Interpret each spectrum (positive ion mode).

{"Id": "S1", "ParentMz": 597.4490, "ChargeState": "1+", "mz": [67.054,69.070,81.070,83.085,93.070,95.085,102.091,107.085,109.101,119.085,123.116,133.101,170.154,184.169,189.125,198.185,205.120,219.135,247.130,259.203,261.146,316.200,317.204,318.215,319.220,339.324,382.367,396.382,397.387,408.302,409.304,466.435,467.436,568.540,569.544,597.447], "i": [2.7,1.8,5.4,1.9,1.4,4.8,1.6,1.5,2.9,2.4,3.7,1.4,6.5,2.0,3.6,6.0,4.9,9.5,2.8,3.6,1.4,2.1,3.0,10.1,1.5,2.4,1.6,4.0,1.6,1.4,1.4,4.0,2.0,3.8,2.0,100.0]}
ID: Likely formula C36H62O5 ([M+Na]+, ion C36H62NaO5+). Eluted at 542 s.
Chance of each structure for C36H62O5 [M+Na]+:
  CCCCCC=CCC=CCCCCCCCC(=O)OOOC(=O)CCCCCCCC=CCC=CCCCCC (11%)
  other (89%)
Peak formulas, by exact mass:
  67.054: C5H7+
  69.070: C5H9+
  81.070: C6H9+
  83.085: C6H11+
  93.070: C7H9+
  95.085: C7H11+
  107.085: C8H11+
  109.101: C8H13+
  119.085: C9H11+
  123.116: C9H15+
  133.101: C10H13+
  189.125: C11H18NaO+
  205.120: C11H18NaO2+
  219.135: C12H20NaO2+
  247.130: C13H20NaO3+
  259.203: C16H28NaO+
  261.146: C14H22NaO3+
  316.200: C18H29NaO3+•
  339.324: C22H43O2+
  597.447: C36H62NaO5+ precursor

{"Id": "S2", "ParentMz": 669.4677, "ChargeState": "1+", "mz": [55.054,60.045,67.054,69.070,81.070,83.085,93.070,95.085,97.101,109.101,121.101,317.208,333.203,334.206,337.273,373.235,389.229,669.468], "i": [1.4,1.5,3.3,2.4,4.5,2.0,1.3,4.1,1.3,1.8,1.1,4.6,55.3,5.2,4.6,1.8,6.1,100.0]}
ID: Ion formula probably C39H66NaO7+. Eluted at 543 s.
Peak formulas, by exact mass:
  67.054: C5H7+
  69.070: C5H9+
  81.070: C6H9+
  95.085: C7H11+
  317.208: C18H30NaO3+
  333.203: C18H30NaO4+
  337.273: C21H37O3+
  389.229: C21H34NaO5+
  669.468: C39H66NaO7+ precursor

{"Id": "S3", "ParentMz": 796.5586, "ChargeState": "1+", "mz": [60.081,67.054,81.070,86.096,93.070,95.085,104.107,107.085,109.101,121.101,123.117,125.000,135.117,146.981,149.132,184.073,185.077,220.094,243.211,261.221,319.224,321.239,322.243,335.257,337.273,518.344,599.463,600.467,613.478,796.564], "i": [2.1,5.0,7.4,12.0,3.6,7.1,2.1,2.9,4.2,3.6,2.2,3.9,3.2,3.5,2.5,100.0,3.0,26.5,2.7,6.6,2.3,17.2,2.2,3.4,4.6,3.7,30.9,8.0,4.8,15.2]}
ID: Fragments with one fitting formula: 95.085 C7H11+, 86.096 C5H12N+, 81.070 C6H9+. Eluted at 544 s.

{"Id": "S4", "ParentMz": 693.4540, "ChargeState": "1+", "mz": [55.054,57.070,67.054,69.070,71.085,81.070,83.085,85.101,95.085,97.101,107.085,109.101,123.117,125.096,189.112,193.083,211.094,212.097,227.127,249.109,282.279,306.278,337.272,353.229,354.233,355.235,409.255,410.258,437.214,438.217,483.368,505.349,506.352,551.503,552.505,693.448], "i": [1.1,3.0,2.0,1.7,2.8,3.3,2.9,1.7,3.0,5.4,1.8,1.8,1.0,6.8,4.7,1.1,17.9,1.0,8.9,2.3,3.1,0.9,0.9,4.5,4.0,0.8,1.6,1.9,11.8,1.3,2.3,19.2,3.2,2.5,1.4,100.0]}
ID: Fragments with one fitting formula: 125.096 C8H13O+, 123.117 C9H15+, 109.101 C8H13+, 107.085 C8H11+, 97.101 C7H13+, 95.085 C7H11+, 85.101 C6H13+, 83.085 C6H11+, 81.070 C6H9+, 71.085 C5H11+, 69.070 C5H9+, 67.054 C5H7+, 57.070 C4H9+, 55.054 C4H7+. Eluted at 543 s.

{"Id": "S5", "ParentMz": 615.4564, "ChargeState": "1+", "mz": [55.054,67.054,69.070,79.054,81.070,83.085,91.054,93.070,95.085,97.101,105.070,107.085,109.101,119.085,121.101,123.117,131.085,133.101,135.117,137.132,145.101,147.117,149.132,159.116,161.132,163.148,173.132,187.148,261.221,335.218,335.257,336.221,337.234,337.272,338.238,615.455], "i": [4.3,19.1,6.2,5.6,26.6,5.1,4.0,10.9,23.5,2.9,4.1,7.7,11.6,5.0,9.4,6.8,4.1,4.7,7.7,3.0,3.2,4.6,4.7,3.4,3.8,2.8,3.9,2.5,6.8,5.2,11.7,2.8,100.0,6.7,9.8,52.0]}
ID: Fragments with one fitting formula: 135.117 C10H15+, 123.117 C9H15+, 121.101 C9H13+, 119.085 C9H11+, 109.101 C8H13+, 107.085 C8H11+, 95.085 C7H11+, 93.070 C7H9+, 83.085 C6H11+, 81.070 C6H9+, 79.054 C6H7+, 69.070 C5H9+, 67.054 C5H7+. Eluted at 543 s.

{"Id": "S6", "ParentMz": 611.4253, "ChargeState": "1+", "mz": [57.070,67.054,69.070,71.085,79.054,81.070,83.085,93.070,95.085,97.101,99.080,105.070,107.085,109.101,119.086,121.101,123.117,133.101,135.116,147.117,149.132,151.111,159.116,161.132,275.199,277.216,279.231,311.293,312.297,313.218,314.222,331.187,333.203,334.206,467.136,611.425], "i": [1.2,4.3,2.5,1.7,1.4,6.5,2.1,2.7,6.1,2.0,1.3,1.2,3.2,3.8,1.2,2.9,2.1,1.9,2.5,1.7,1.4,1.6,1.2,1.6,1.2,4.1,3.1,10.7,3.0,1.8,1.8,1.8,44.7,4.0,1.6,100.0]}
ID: Ion formula probably C36H60NaO6+. Another ion of the same compound would help confirm this. Eluted at 544 s.
Peak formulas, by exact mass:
  67.054: C5H7+
  69.070: C5H9+
  81.070: C6H9+
  83.085: C6H11+
  93.070: C7H9+
  95.085: C7H11+
  97.101: C7H13+
  107.085: C8H11+
  109.101: C8H13+
  121.101: C9H13+
  123.117: C9H15+
  133.101: C10H13+
  135.116: C10H15+
  277.216: C18H29O2+
  279.231: C18H31O2+
  311.293: C20H39O2+
  333.203: C18H30NaO4+
  611.425: C36H60NaO6+ precursor

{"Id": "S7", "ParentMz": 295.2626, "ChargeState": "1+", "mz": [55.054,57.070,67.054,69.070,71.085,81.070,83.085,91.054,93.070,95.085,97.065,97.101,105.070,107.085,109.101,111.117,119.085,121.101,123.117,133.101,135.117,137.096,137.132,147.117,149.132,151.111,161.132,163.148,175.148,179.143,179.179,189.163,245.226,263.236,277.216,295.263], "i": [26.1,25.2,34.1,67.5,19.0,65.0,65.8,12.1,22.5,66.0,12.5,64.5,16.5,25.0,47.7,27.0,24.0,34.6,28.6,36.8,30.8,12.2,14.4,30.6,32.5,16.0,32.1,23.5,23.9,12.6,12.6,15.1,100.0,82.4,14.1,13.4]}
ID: A weak lead: FA 18:1;O methyl ester, C19H36O3, [M+H-H2O]+. Eluted at 544 s.
Peak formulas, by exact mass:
  55.054: C4H7+
  57.070: C4H9+
  67.054: C5H7+
  69.070: C5H9+
  71.085: C5H11+
  81.070: C6H9+
  83.085: C6H11+
  91.054: C7H7+
  93.070: C7H9+
  95.085: C7H11+
  97.065: C6H9O+
  97.101: C7H13+
  105.070: C8H9+
  107.085: C8H11+
  109.101: C8H13+
  111.117: C8H15+
  119.085: C9H11+
  121.101: C9H13+
  123.117: C9H15+
  133.101: C10H13+
  135.117: C10H15+
  137.096: C9H13O+
  137.132: C10H17+
  147.117: C11H15+
  149.132: C11H17+
  151.111: C10H15O+
  161.132: C12H17+
  163.148: C12H19+
  179.143: C12H19O+
  179.179: C13H23+
  245.226: C18H29+
  263.236: C18H31O+
  295.263: C19H35O2+ precursor

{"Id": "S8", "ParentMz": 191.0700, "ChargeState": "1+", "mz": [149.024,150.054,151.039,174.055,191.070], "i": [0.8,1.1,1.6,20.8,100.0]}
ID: Probably not a sample metabolite as such: calcium adduct ion, CaC5H15N2O3+. This scan alone may not settle the call. Eluted at 544 s.

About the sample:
Organism: Alternaria
Instrument: Q Exactive
Material: fungal culture extract
Time: 3 weeks
Method: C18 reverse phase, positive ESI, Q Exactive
Extract: ethyl acetate
Data set: Chemical and Genetic Fungal Diversity
